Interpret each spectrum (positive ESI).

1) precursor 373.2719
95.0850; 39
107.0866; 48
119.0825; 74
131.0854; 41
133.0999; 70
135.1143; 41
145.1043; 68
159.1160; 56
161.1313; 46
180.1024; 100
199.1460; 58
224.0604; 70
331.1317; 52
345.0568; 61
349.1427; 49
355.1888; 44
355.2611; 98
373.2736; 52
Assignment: The ion is C24H37O3+. Much of the strong signal is not assigned to this ion. Retention time: 407 s.

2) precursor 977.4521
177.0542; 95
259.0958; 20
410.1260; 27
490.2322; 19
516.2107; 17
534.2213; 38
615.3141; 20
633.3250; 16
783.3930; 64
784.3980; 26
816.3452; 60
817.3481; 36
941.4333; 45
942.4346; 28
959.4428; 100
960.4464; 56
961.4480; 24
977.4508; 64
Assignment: Mass differences fit H2O to 959.4428, 2 H2O to 941.4333. No confident formula. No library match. Retention time: 384 s.

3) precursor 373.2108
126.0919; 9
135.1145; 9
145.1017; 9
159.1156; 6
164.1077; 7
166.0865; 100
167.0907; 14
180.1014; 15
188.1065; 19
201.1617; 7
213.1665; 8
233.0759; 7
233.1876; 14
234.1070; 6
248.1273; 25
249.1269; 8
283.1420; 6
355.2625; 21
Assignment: By mass alone: 164.1077 C10H14NO+, 145.1017 C11H13+, 126.0919 C7H12NO+. No confident formula. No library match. Retention time: 381 s.

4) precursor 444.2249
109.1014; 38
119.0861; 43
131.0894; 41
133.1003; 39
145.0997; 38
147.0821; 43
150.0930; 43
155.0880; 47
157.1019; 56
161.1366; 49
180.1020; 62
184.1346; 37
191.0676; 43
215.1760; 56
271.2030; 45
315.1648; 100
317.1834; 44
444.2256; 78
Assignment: C25H31N3NaO3+; most likely C25H31N3O3 as [M+Na]+. No structure assigned. This ion alone may not settle the call. Retention time: 411 s.
Peaks: 109.1014: C8H13+; 119.0861: C9H11+; 133.1003: C10H13+; 157.1019: C12H13+; 180.1020: C10H14NO2+; 184.1346: C10H18NO2+; 191.0676: C9H12NaO3+; 317.1834: C16H26N2NaO3+; 444.2256: C25H31N3NaO3+ (precursor)

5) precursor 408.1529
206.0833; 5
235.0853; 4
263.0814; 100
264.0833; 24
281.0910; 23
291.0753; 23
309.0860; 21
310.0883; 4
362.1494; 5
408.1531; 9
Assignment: C22H22N3O5+; most likely C22H21N3O5 as [M+H]+. No structure assigned. Retention time: 398 s.
Peaks: 235.0853: C15H11N2O+; 263.0814: C16H11N2O2+; 281.0910: C16H13N2O3+; 291.0753: C17H11N2O3+; 309.0860: C17H13N2O4+ (loss of C5H9NO); 362.1494: C21H20N3O3+ (loss of CH2O2); 408.1531: C22H22N3O5+ (precursor)
Chance of each structure for C22H21N3O5 [M+H]+: CC(C)C(NC(=O)c1cc2c([nH]c3ccccc32)c(-c2ccc(CO)o2)n1)C(=O)O (in silico), p=0.21; not listed, p=0.79

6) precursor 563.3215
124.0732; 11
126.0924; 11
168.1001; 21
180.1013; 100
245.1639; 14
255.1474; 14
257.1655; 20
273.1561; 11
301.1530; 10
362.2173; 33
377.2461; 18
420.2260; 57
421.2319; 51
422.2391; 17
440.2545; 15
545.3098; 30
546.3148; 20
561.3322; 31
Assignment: C32H43N4O5+; most likely C32H42N4O5 as [M+H]+. No structure assigned. Retention time: 406 s.
Peaks: 124.0732: C5H8N4+•; 126.0924: C7H12NO+; 168.1001: C7H12N4O+•; 180.1013: C10H14NO2+; 245.1639: C15H21N2O+; 257.1655: C16H21N2O+; 273.1561: C11H21N4O4+; 362.2173: C20H30N2O4+•; 420.2260: C25H30N3O3+; 440.2545: C25H34N3O4+; 545.3098: C32H41N4O4+ (loss of H2O)

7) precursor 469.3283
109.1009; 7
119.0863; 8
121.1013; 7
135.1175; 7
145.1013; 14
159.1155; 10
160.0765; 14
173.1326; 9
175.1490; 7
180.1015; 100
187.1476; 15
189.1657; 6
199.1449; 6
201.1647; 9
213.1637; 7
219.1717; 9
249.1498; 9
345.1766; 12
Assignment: The ion is C30H45O4+. Much of the strong signal is not assigned to this ion. Retention time: 383 s.

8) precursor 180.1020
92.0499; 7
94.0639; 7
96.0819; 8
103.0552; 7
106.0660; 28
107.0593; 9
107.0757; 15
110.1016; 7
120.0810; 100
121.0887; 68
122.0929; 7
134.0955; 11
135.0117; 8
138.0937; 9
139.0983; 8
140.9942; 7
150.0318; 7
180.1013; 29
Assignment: C10H14NO2+; most likely C10H13NO2 as [M+H]+. No structure assigned. Class: Pyridines and derivatives. Retention time: 405 s.
Peaks: 92.0499: C6H6N+ (loss of C4H8O2); 96.0819: C6H10N+ (loss of C4H4O2); 103.0552: C8H7+ (loss of C2H7NO2); 106.0660: C7H8N+ (loss of C3H6O2); 120.0810: C8H10N+ (loss of C2H4O2); 121.0887: C8H11N+•; 134.0955: C9H12N+ (loss of CH2O2); 180.1013: C10H14NO2+ (precursor)

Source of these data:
Source: Homo sapiens
Mass spectrometer: maXis
Study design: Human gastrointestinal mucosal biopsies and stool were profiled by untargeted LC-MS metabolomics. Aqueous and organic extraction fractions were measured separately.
Method: aqueous extract, maXis
Material: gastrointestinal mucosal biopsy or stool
Data set: Human dataset
MassIVE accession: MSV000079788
